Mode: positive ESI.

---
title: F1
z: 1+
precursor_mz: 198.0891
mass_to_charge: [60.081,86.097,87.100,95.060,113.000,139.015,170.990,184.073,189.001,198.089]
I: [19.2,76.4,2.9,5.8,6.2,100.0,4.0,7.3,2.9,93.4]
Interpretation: Ion formula C6H17NO4P+; adduct and structure open. Elutes at 0.3 min.
Candidates for C6H16NO4P [M+H]+, with the chance of each: 2-[hydroxy(methoxy)phosphoryl]oxyethyl-trimethylazanium, COP(=O)([O-])OCC[N+](C)(C)C, p=0.30; not listed, p=0.70
Assigned peaks: 60.081 = C3H10N+ (C3H7O4P lost); 86.097 = C5H12N+ (CH5O4P lost); 113.000 = CH6O4P+ (C5H11N lost); 139.015 = C3H8O4P+ (C3H9N lost); 184.073 = C5H15NO4P+ (CH2 lost); 198.089 = precursor

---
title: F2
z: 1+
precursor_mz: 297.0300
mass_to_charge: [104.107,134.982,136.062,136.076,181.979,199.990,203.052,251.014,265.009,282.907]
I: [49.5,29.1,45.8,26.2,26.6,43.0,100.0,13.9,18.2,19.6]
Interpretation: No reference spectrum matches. No formula scored well. Elutes at 0.3 min.

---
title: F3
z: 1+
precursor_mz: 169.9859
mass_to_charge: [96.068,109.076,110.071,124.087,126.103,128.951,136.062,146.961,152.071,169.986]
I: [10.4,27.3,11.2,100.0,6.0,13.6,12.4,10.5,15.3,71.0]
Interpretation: Reads as inorganic or metal-containing ion. This scan alone may not settle the call. Elutes at 0.3 min.

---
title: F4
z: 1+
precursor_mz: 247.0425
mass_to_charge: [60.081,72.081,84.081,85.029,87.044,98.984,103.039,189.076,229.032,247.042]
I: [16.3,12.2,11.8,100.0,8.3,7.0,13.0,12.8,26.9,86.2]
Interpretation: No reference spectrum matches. Tentative formulas, best first: C5H15N2O5S2+ 0.17. Losses from the precursor: H2O to 229.032. Fragments with one fitting formula: 103.039 C4H7O3+, 87.044 C4H7O2+, 85.029 C4H5O2+. Often a marker: 85.029 (the acylcarnitine marker); isomers are possible. Elutes at 0.3 min.

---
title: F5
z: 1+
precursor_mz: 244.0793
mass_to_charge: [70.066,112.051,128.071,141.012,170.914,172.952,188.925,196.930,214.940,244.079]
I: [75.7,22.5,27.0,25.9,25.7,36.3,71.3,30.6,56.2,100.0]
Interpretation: Tentative composition C8H15NNaO6+. This scan alone may not settle the call. Some main peaks are unassigned, so the spectrum may be mixed. Elutes at 0.3 min.

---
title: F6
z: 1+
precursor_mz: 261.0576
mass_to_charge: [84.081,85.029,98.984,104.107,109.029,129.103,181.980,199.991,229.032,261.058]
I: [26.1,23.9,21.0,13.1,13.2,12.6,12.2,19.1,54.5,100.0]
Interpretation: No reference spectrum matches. No formula scored well. Losses from the precursor: CH4O to 229.032. Fragments with one fitting formula: 109.029 C6H5O2+, 85.029 C4H5O2+. Elutes at 0.3 min.

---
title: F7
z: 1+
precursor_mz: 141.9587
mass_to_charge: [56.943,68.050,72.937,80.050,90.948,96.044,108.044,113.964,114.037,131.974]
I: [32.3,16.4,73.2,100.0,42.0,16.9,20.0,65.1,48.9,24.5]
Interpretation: Reads as inorganic or metal-containing ion. This scan alone may not settle the call. Elutes at 0.3 min.

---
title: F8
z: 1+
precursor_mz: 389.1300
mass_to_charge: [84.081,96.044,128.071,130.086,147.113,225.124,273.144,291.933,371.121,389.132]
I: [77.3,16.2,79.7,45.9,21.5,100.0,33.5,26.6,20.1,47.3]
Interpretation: C12H26N2O10P+; most likely C12H25N2O10P as [M+H]+. No structure assigned. Elutes at 0.3 min.
Candidates for C12H25N2O10P [M+H]+, with the chance of each: Fructoselysine 6-phosphate, NC(CCCCNCC(=O)C(O)C(O)C(O)COP(=O)(O)O)C(=O)O, p=0.30; NC(CCCCNCC(=O)C(OP(=O)(O)O)C(O)C(O)CO)C(=O)O (in silico), p=0.05; NCCCCC(NCC(=O)C(OP(=O)(O)O)C(O)C(O)CO)C(=O)O, p=0.04; not listed, p=0.61
Assigned peaks: 84.081 = C5H10N+; 96.044 = C5H6NO+; 128.071 = C6H10NO2+; 130.086 = C6H12NO2+; 147.113 = C6H15N2O2+; 225.124 = C11H17N2O3+ (CH9O7P lost); 371.121 = C12H24N2O9P+ (H2O lost); 389.132 = precursor

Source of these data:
Sample origin: Mus musculus
MS platform: Q Exactive
Sample: extract: methanol-water (1:1); method: C18 reverse phase, positive ESI, Q Exactive; material: kidney; sex: female
Title: ABX 3D Mouse Plates 17-21
